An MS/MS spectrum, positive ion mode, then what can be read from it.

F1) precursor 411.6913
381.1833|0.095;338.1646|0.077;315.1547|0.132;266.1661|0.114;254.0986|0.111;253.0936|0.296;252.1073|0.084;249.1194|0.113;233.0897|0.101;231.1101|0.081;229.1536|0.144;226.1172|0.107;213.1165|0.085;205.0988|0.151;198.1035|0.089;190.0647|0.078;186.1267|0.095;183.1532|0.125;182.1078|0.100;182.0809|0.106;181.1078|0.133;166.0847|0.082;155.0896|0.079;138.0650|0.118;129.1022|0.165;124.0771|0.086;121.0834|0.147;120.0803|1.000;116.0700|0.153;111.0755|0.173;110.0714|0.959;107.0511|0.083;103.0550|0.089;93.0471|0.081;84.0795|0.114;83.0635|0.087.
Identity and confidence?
Small ions: 116.0700 C5H10NO2+, 84.0795 C5H10N+. Retention 4.1 min.

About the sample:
Source given for the study: environmental samples
Acquired on: maXis
Preparation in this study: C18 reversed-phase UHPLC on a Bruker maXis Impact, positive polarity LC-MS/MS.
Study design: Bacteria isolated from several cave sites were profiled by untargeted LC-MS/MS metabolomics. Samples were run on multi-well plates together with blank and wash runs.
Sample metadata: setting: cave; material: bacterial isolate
Title: Cave Bacteria Metabolic Profiling
Tags: Cave Bacteria
